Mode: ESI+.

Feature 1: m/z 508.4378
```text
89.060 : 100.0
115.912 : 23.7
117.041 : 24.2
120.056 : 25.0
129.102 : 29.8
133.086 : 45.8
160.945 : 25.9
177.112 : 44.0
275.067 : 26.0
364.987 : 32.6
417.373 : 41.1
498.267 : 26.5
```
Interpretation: Mass differences fit C3H9NO2 to 417.373. Tentative composition C31H58NO4+. A better scan would help confirm this. The spectrum may be mixed. Retention time: 5.0 min. CE 35.

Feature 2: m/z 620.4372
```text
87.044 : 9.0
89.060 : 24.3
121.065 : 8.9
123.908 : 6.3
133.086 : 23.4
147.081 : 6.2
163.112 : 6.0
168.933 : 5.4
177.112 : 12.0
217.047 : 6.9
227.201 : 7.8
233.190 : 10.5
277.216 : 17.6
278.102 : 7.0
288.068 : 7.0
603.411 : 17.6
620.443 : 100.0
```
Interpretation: Mass differences fit NH3 to 603.411. Small ions: 163.112 C11H15O+, 121.065 C8H9O+, 89.060 C4H9O2+, 87.044 C4H7O2+. Commonly read as 89.060 (polyethylene glycol unit), though other structures fit. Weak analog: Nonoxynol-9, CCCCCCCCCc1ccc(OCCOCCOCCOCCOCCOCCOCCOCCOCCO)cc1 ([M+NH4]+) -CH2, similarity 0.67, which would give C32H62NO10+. Retention time: 5.0 min. CE 35.

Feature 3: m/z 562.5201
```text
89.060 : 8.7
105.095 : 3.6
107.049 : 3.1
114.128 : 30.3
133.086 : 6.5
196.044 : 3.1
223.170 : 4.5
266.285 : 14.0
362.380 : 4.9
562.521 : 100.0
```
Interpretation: Tentative composition C36H68NO3+. The spectrum may be mixed. Retention time: 5.0 min. CE 35.

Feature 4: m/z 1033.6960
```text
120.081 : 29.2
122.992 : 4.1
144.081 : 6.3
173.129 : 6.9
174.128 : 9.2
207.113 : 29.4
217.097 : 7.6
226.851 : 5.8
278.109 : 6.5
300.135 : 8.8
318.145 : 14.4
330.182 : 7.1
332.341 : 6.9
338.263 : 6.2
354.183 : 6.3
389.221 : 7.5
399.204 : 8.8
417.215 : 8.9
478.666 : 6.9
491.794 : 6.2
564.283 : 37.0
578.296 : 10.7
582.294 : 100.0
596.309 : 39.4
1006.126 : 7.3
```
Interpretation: Small ions: 174.128 C12H16N+, 173.129 C8H17N2O2+, 144.081 C10H10N+, 120.081 C8H10N+. Commonly read as 120.081 (phenylalanine immonium), though other structures fit. Retention time: 5.1 min. CE 35.

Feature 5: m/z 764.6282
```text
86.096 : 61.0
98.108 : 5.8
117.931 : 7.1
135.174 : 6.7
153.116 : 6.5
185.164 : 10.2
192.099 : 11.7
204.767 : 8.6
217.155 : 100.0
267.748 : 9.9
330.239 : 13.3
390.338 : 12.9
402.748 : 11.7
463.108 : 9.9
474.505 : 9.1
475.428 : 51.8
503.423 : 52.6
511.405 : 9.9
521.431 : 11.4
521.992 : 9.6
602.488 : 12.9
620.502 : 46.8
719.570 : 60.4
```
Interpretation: Mass differences fit C2H7N to 719.570. Small ions: 86.096 C5H12N+. Commonly read as 86.096 (leucine or isoleucine immonium), though other structures fit. Retention time: 5.0 min. CE 35.

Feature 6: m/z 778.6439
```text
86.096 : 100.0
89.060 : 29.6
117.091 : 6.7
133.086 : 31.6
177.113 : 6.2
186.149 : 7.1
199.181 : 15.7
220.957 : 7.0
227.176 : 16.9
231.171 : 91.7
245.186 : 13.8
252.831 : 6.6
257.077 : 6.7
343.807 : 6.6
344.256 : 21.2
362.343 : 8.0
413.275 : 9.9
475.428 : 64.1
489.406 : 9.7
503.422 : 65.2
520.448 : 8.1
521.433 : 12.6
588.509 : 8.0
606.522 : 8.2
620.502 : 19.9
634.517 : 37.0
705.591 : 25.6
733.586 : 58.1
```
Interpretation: Mass differences fit C2H7N to 733.586. Small ions: 117.091 C6H13O2+, 89.060 C4H9O2+, 86.096 C5H12N+. Commonly read as 89.060 (polyethylene glycol unit), 86.096 (leucine or isoleucine immonium), though other structures fit. The spectrum may be mixed. Retention time: 5.1 min. CE 35.

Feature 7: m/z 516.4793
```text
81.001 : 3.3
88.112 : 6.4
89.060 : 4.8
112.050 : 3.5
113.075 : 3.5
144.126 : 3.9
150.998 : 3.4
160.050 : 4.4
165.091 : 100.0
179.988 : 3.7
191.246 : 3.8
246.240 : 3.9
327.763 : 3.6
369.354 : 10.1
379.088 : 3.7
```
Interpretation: Tentative composition C34H62NO2+. A better scan would help confirm this. Retention time: 5.0 min. CE 35.

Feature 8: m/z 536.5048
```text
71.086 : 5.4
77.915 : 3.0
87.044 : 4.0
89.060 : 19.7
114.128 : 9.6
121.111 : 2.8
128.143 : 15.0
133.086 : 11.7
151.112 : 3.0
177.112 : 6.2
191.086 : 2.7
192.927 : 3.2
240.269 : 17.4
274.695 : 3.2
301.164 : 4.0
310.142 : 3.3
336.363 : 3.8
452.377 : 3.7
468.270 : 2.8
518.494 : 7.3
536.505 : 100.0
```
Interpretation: Mass differences fit H2O to 518.494. Tentative composition C34H66NO3+. The call may need more than this one scan. The spectrum may be mixed. Retention time: 5.0 min. CE 35.

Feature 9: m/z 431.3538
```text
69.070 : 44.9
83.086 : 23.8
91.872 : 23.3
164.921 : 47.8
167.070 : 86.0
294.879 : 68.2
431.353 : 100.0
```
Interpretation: Composition C28H47O3+; not identified further. A better scan would help confirm this. Retention time: 5.0 min. CE 35.
Chance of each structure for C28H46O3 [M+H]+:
CC(=CCC1=C(O)C(C)=C(C)C(=O)C1=O)CCCC(C)CCCC(C)CCCC(C)C (11%)
CC1=C(C)C2=C(CCC(C)(CCCC(C)CCCC(C)CCCC(C)C)O2)C(=O)C1=O (5%)
COC1=C(CC=C(C)CCCC(C)CCCC(C)CCCC(C)C)C(=O)C(C)=CC1=O (3%)
Cc1c(O)cc2c(c1C=O)OC(C)(CCCC(C)CCCC(C)CCCC(C)C)CC2 (3%)
COC1=CC(=O)C(C)=C(CC=C(C)CCCC(C)CCCC(C)CCCC(C)C)C1=O (in silico) (3%)
other (75%)

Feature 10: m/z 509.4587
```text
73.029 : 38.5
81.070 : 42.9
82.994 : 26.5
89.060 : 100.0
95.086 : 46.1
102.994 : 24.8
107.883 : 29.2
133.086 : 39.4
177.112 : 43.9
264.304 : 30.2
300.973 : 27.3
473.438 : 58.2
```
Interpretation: Mass differences fit 2 H2O to 473.438. Small ions: 95.086 C7H11+, 89.060 C4H9O2+, 81.070 C6H9+, 73.029 C3H5O2+. Commonly read as 89.060 (polyethylene glycol unit), though other structures fit. The spectrum may be mixed. Retention time: 5.0 min. CE 35.

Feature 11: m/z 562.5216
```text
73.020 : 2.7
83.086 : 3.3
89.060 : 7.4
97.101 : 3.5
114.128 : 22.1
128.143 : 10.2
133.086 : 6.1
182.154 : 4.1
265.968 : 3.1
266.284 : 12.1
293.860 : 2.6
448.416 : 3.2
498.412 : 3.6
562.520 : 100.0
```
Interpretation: Composition C36H68NO3+; not identified further. A better scan would help confirm this. The spectrum may be mixed. Retention time: 5.1 min. CE 35.

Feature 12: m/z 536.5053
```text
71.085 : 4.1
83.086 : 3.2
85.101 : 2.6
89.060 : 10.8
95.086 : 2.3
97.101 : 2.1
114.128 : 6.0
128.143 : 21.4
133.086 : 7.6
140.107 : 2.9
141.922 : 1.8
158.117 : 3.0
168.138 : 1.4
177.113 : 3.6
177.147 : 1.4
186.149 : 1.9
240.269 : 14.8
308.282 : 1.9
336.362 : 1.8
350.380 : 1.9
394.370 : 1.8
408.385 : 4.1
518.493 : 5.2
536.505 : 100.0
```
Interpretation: Small ions: 128.143 C8H18N+, 114.128 C7H16N+, 89.060 C4H9O2+, 83.086 C6H11+, 71.085 C5H11+. Commonly read as 89.060 (polyethylene glycol unit), though other structures fit. The spectrum may be mixed. Retention time: 5.0 min. CE 35.

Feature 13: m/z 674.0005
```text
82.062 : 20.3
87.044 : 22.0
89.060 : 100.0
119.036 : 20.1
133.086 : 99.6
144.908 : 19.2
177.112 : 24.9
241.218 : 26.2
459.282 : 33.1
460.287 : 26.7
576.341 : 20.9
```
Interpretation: Small ions: 119.036 C5H3N4+, 89.060 C4H9O2+, 87.044 C4H7O2+. Commonly read as 89.060 (polyethylene glycol unit), though other structures fit. The spectrum may be mixed. Retention time: 5.1 min. CE 35.

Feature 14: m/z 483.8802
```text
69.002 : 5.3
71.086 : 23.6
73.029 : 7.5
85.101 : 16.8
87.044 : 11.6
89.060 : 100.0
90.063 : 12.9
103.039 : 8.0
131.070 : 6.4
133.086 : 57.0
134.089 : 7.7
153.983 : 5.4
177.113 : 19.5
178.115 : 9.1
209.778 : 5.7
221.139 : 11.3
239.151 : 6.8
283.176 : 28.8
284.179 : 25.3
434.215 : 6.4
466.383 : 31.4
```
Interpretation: Small ions: 103.039 C4H7O3+, 89.060 C4H9O2+, 87.044 C4H7O2+, 85.101 C6H13+, 71.086 C5H11+. Commonly read as 89.060 (polyethylene glycol unit), though other structures fit. The spectrum may be mixed. Retention time: 5.0 min. CE 35.

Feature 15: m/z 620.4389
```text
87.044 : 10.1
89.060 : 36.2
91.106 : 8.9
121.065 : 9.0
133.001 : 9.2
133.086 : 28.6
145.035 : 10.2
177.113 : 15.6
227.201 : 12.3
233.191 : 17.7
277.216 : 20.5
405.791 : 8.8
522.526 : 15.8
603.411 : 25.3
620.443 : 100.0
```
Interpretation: Mass differences fit NH3 to 603.411. Small ions: 121.065 C8H9O+, 89.060 C4H9O2+, 87.044 C4H7O2+. Commonly read as 89.060 (polyethylene glycol unit), though other structures fit. Ranked ion formulas (unconfirmed): C32H62NO10+ 0.89. Top candidate: [M+NH4]+ of C32H58O10. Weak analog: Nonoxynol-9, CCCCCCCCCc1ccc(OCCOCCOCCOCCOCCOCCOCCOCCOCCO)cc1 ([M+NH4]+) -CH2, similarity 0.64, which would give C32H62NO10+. Retention time: 5.0 min. CE 35.

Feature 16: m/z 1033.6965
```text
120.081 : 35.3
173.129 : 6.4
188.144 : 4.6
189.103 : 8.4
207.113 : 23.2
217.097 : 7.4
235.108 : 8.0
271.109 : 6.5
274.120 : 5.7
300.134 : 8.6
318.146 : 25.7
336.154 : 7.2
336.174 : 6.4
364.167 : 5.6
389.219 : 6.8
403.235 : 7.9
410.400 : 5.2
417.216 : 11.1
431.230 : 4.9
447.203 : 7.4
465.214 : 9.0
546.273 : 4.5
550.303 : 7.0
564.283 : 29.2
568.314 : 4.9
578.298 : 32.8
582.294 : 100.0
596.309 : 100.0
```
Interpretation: Small ions: 173.129 C8H17N2O2+, 120.081 C8H10N+. Commonly read as 120.081 (phenylalanine immonium), though other structures fit. Retention time: 5.0 min. CE 35.

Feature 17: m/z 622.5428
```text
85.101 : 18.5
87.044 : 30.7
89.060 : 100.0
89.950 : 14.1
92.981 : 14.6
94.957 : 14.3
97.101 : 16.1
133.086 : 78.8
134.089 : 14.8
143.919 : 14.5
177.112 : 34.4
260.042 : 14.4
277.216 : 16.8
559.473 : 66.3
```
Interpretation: Small ions: 97.101 C7H13+, 89.060 C4H9O2+, 87.044 C4H7O2+, 85.101 C6H13+. Commonly read as 89.060 (polyethylene glycol unit), though other structures fit. The spectrum may be mixed. Retention time: 5.1 min. CE 35.

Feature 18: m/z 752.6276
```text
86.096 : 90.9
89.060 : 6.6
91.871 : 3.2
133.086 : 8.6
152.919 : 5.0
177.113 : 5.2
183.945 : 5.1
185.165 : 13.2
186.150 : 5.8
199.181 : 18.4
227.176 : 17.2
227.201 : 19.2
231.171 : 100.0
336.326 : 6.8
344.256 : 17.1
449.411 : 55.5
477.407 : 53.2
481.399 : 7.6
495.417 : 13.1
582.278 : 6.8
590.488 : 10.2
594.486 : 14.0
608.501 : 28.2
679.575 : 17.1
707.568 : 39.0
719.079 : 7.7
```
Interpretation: Mass differences fit C2H7N to 707.568. Small ions: 89.060 C4H9O2+, 86.096 C5H12N+. Commonly read as 86.096 (leucine or isoleucine immonium), though other structures fit. Retention time: 5.1 min. CE 35.

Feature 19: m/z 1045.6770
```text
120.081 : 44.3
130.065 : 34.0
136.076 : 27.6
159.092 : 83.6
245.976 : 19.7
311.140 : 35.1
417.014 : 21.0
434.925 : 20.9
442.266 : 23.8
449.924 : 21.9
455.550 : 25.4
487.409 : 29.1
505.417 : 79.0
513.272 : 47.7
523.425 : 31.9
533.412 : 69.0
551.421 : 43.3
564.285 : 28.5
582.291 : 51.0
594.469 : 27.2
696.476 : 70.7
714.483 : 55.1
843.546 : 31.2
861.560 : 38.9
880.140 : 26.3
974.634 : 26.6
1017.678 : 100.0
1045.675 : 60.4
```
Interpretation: Mass differences fit CO to 1017.678. Small ions: 159.092 C10H11N2+, 136.076 C8H10NO+, 130.065 C9H8N+, 120.081 C8H10N+. Commonly read as 159.092 (tryptophan immonium), 136.076 (tyrosine immonium), 130.065 (indole methylene), though other structures fit. Retention time: 5.0 min. CE 35.

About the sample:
Organism: Homo sapiens
Acquired on: Obitrap ID-X Tribrid
Method: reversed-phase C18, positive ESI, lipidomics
Time: 219 days post-mortem
Clinical group: deceased body donor
Material: tibial bone
Decomposition stage: Skeletonised
Dataset: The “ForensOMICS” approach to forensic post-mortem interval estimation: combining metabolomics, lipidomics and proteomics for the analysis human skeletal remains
